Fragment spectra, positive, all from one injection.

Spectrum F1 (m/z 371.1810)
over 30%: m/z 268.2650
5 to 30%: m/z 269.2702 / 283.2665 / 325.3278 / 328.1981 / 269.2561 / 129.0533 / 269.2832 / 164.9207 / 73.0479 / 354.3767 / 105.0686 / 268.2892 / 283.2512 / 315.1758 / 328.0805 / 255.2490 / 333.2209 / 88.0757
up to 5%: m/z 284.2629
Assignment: Likely siloxane background ion. This scan alone may not settle the call. Estimated probability 0.93. RT = 8.6 min

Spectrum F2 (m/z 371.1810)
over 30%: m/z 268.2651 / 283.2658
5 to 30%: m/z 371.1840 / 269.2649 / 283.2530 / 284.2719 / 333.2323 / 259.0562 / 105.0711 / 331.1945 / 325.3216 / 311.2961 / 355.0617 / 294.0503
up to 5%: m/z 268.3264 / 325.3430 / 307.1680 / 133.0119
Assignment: Likely siloxane background ion. This scan alone may not settle the call. Estimated probability 0.93. RT = 8.7 min

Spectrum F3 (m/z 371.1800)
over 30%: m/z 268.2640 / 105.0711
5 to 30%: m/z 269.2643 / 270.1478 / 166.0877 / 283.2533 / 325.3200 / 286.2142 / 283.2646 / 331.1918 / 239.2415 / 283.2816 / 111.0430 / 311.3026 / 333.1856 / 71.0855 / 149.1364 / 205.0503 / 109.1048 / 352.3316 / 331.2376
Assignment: Likely siloxane background ion. This scan alone may not settle the call. Estimated probability 0.93. RT = 8.7 min

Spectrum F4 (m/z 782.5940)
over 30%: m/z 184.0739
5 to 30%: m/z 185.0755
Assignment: Best ion formula, uncertain: C45H83NO7P+. RT = 9.3 min

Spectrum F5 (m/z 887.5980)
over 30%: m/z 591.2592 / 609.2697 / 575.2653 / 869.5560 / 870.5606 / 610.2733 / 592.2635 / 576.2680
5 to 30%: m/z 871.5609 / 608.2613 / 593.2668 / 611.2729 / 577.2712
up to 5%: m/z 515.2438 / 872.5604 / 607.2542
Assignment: Likely siloxane background ion. This scan alone may not settle the call. Estimated probability 0.93. RT = 10.7 min

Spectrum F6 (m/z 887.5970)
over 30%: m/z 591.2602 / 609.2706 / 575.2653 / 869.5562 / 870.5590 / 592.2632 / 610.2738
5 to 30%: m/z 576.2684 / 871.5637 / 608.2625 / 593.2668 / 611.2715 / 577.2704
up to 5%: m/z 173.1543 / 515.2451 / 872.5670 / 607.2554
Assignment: Likely siloxane background ion. This scan alone may not settle the call. Estimated probability 0.93. RT = 10.8 min

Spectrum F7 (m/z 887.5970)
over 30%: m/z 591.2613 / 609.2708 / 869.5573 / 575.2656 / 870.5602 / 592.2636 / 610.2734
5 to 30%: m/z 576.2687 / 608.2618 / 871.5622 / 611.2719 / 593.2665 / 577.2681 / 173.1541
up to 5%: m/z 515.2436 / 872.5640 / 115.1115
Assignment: Likely siloxane background ion. This scan alone may not settle the call. Estimated probability 0.93. RT = 10.8 min

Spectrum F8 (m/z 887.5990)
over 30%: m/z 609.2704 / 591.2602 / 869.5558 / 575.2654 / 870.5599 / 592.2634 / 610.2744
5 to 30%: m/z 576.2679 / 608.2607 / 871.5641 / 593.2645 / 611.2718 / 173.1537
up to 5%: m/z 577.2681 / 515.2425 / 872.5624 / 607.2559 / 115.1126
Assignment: Likely siloxane background ion. This scan alone may not settle the call. Estimated probability 0.93. RT = 10.8 min

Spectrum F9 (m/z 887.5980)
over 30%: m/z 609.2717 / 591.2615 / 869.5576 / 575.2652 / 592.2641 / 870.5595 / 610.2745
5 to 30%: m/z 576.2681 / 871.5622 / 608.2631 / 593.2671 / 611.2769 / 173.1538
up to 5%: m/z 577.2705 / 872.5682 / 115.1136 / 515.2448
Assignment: Likely siloxane background ion. This scan alone may not settle the call. Estimated probability 0.93. RT = 10.9 min

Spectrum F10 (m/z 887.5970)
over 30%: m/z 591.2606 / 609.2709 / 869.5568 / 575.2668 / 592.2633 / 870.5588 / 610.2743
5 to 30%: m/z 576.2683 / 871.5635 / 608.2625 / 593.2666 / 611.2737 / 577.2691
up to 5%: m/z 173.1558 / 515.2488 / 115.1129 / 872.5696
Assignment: Likely siloxane background ion. This scan alone may not settle the call. Estimated probability 0.93. RT = 10.9 min

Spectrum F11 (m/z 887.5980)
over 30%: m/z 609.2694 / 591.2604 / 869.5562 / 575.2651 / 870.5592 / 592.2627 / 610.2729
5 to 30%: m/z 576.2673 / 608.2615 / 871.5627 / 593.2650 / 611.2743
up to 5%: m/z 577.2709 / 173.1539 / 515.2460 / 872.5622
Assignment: Likely siloxane background ion. This scan alone may not settle the call. Estimated probability 0.93. RT = 10.9 min

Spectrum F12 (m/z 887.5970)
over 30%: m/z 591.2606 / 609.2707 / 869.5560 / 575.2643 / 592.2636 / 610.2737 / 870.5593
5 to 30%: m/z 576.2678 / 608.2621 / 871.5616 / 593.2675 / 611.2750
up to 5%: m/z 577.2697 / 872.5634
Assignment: Likely siloxane background ion. This scan alone may not settle the call. Estimated probability 0.93. RT = 11.0 min

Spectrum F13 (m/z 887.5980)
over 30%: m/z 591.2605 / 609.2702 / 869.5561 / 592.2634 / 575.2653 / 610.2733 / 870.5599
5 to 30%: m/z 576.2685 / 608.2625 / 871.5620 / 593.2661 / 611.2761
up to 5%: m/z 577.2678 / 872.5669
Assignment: Likely siloxane background ion. This scan alone may not settle the call. Estimated probability 0.93. RT = 11.0 min

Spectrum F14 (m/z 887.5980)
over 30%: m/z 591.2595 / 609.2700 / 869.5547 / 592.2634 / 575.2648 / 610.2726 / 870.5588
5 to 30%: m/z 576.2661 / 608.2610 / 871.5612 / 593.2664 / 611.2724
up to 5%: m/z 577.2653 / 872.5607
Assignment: Likely siloxane background ion. This scan alone may not settle the call. Estimated probability 0.93. RT = 11.0 min

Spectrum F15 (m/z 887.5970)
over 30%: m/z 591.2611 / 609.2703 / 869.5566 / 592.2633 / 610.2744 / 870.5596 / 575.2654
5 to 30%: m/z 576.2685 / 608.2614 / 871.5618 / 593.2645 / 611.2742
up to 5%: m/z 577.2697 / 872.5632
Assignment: Likely siloxane background ion. This scan alone may not settle the call. Estimated probability 0.93. RT = 11.0 min

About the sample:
Organism: Camellia sinensis
Study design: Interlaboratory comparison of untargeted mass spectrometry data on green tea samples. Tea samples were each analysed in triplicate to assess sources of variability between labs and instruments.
This injection: material: green tea
Study: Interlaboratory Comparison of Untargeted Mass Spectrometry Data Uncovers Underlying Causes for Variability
